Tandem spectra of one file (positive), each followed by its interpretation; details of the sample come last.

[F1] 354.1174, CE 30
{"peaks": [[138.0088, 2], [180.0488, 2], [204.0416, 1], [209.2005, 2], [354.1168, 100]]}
Ion formula C12H21KN5O5+; adduct and structure open. Another ion of the same compound would help confirm this. Estimated probability 0.94.
Peaks: 354.1168 precursor | 204.0416 C9H6N3O3+

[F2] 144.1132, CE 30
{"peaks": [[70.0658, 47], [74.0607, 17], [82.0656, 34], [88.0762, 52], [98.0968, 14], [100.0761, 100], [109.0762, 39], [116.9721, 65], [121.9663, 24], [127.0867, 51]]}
C6H14N3O+; most likely C6H13N3O as [M+H]+. No structure assigned. Estimated probability 0.77.
Peaks: 127.0867 C6H11N2O+ loss of NH3 | 109.0762 C6H9N2+ loss of H2O + NH3 | 100.0761 C5H10NO+ loss of CH4N2 | 88.0762 C4H10NO+ loss of C2H4N2 | 82.0656 C5H8N+ loss of CH6N2O | 74.0607 C3H8NO+ loss of C3H6N2 | 70.0658 C4H8N+ loss of C2H6N2O

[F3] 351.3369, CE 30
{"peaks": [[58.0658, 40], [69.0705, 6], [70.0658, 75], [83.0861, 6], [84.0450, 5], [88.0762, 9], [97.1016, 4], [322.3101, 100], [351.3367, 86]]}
Ion formula C22H43N2O+; adduct and structure open. Estimated probability 0.93.
Peaks: 351.3367 precursor | 97.1016 C7H13+ | 88.0762 C4H10NO+ | 84.0450 C4H6NO+ | 83.0861 C6H11+ | 70.0658 C4H8N+ | 69.0705 C5H9+ | 58.0658 C3H8N+

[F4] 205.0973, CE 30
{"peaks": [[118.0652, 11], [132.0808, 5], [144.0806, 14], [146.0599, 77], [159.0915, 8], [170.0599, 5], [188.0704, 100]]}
[M+H]+ of C11H12N2O2, probably Tryptophan, NC(Cc1c[nH]c2ccccc12)C(=O)O. Likely class: Indoles and derivatives. Estimated probability 0.84.
Peaks: 188.0704 C11H10NO2+ loss of NH3 | 170.0599 C11H8NO+ loss of H2O + NH3 | 159.0915 C10H11N2+ tryptophan immonium | 146.0599 C9H8NO+ loss of C2H5NO | 144.0806 C10H10N+ loss of CH3NO2 | 132.0808 C9H10N+ (*Cc1c[nH]c2ccccc12) | 118.0652 C8H8N+ (*c1c[nH]c2ccccc12)
Ranked candidates for C11H12N2O2 [M+H]+: 84% Tryptophan, NC(Cc1c[nH]c2ccccc12)C(=O)O | 16% other

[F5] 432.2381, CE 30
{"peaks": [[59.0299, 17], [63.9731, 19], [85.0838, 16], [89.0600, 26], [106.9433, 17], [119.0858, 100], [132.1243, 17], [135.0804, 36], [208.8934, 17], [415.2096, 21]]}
Best ion formula, uncertain: C24H34NO6+. Estimated probability 0.78.
Peaks: 135.0804 C9H11O+ | 119.0858 C9H11+

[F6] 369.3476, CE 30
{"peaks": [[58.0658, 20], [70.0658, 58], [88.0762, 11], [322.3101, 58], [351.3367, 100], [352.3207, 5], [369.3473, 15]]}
C22H45N2O2+; most likely C22H44N2O2 as [M+H]+. No structure assigned.

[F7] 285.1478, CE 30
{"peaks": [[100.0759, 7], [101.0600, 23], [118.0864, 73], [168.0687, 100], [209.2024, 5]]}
By mass alone: 118.0864 C5H12NO2+, 101.0600 C5H9O2+, 100.0759 C5H10NO+. No confident formula. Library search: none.

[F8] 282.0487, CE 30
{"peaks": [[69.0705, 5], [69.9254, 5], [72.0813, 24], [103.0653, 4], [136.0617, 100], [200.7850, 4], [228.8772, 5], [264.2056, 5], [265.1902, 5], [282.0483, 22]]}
By mass alone: 136.0617 C5H6N5+, 72.0813 C4H10N+, 69.0705 C5H9+. No confident formula. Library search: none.

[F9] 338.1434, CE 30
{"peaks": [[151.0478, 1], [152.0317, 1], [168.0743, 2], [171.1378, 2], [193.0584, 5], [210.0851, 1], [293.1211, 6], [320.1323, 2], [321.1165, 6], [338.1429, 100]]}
Ion formula C12H21N5NaO5+; adduct and structure open.

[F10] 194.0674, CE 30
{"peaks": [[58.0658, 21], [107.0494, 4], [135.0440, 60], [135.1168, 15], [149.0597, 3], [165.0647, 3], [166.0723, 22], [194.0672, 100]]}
Neutral losses: CO to 166.0723. By mass alone: 166.0723 C6H8N5O+. No confident formula. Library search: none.

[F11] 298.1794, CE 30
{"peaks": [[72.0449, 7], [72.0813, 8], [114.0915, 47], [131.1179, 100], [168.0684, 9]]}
By mass alone: 131.1179 C6H15N2O+, 114.0915 C6H12NO+, 72.0813 C4H10N+, 72.0449 C3H6NO+. No confident formula. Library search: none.

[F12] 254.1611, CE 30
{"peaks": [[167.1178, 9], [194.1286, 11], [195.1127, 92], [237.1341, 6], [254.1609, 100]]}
Tentatively Verpacamide A, NC(N)=NCCCC1NC(=O)C2CCCN2C1=O or a related isomer (C11H19N5O2, [M+H]+). Likely class: Carboxylic acids and derivatives. Estimated probability 0.60.
Peaks: 254.1609 precursor | 195.1127 C10H15N2O2+ loss of CH5N3 | 194.1286 C10H16N3O+ loss of CH4N2O | 167.1178 C9H15N2O+ loss of C2H5N3O
Ranked candidates for C11H19N5O2 [M+H]+: 60% Verpacamide A, NC(N)=NCCCC1NC(=O)C2CCCN2C1=O | 40% other

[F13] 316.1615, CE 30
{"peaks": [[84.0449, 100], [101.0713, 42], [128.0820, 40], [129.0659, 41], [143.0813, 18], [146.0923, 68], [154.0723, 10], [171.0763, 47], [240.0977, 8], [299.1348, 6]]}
Likely N2-Acetyl-glutaminyl-glutamamide, CC(=O)NC(CCC(N)=O)C(=O)NC(CCC(N)=O)C(N)=O or a close isomer (C12H21N5O5, [M+H]+). Estimated probability 0.76.
Peaks: 299.1348 C12H19N4O5+ loss of NH3 | 240.0977 C10H14N3O4+ loss of C2H8N2O | 171.0763 C7H11N2O3+ | 146.0923 C5H12N3O2+ | 143.0813 C6H11N2O2+ | 129.0659 C5H9N2O2+ | 128.0820 C5H10N3O+ | 101.0713 C4H9N2O+ | 84.0449 C4H6NO+
Ranked candidates for C12H21N5O5 [M+H]+: 76% N2-Acetyl-glutaminyl-glutamamide, CC(=O)NC(CCC(N)=O)C(=O)NC(CCC(N)=O)C(N)=O | 24% other

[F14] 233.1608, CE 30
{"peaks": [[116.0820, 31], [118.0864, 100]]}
C9H21N4O3+; most likely C9H20N4O3 as [M+H]+. No structure assigned. Estimated probability 0.80.
Peaks: 118.0864 C5H12NO2+ | 116.0820 C4H10N3O+

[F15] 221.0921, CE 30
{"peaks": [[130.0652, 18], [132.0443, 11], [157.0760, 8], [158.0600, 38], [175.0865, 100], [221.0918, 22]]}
Tentatively Oxindolylalanine, NC(CC1C(=O)Nc2ccccc21)C(=O)O (C11H12N2O3, [M+H]+). Likely class: Indoles and derivatives. Estimated probability 0.64.
Peaks: 221.0918 precursor | 175.0865 C10H11N2O+ loss of CH2O2 | 158.0600 C10H8NO+ loss of CH5NO2 | 157.0760 C10H9N2+ loss of CH2O2 + H2O | 132.0443 C8H6NO+ loss of C3H7NO2 | 130.0652 C9H8N+ loss of C2H5NO3
Ranked candidates for C11H12N2O3 [M+H]+: 64% Oxindolylalanine, NC(CC1C(=O)Nc2ccccc21)C(=O)O | 4% O=C(O)C1CC2c3ccccc3NOC2N1 | 4% 2-(3-amino-2-oxo-3,4-dihydro-1H-quinolin-4-yl)acetic acid, NC1C(=O)Nc2ccccc2C1CC(=O)O | 3% O=C(O)C1CC2(O)c3ccccc3NC2N1 | 25% other
